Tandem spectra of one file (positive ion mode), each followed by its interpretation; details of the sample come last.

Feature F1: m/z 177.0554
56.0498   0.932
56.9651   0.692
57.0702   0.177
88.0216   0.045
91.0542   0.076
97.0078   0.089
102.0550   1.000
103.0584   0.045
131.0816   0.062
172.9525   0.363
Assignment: Fragments with one fitting formula: 131.0816 C5H11N2O2+, 102.0550 C4H8NO2+, 91.0542 C7H7+, 56.0498 C3H6N+. No formula scored well. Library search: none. Retention 1.6 min.

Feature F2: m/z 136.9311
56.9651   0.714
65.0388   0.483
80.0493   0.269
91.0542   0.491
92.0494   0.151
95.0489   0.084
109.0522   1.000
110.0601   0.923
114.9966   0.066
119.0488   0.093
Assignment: Precursor loses HPO3 to 56.9651. No formula scored well. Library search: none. Retention 1.6 min.

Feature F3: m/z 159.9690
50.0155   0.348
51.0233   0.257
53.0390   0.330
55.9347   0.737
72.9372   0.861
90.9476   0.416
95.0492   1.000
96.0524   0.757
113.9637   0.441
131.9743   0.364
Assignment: Likely iron adduct ion: FeC3H6NO3+. Confidence 0.97. Retention 1.6 min.

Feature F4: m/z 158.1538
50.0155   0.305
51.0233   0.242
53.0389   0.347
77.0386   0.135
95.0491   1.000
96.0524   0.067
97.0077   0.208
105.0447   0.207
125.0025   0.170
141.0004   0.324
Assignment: Ion formula probably C9H20NO+. The call may need more than this one scan. Some main peaks are unassigned, so the spectrum may be mixed. Retention 1.6 min.

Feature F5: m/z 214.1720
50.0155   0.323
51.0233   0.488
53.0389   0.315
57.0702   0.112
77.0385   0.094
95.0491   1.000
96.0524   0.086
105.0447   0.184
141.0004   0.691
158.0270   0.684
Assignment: No formula scored well. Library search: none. Retention 1.6 min.

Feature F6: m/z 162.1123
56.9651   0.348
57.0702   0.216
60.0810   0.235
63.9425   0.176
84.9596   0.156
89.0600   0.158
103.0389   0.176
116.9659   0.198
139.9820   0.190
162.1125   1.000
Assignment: Ion formula C7H16NO3+; adduct and structure open. Confidence 0.96. Retention 1.6 min.
Peak formulas, by exact mass: m/z 162.1125 C7H16NO3+ (precursor); m/z 103.0389 C4H7O3+ (C3H9N lost); m/z 89.0600 C4H9O2+ (C3H7NO lost); m/z 60.0810 C3H10N+; m/z 57.0702 C4H9+

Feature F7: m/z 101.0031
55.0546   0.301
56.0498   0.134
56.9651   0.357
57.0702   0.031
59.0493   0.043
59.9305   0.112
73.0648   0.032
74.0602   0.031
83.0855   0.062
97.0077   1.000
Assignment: Ion formula C2H6NaOS+; adduct and structure open. This ion alone may not settle the call. Some main peaks are unassigned, so the spectrum may be mixed. Retention 1.6 min.

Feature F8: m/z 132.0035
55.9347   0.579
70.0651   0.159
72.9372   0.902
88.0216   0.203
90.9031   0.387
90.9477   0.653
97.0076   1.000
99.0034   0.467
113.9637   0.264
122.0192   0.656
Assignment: No formula scored well. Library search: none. Retention 1.6 min.

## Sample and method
Organism: Homo sapiens
Mass spectrometer: Q Exactive
Study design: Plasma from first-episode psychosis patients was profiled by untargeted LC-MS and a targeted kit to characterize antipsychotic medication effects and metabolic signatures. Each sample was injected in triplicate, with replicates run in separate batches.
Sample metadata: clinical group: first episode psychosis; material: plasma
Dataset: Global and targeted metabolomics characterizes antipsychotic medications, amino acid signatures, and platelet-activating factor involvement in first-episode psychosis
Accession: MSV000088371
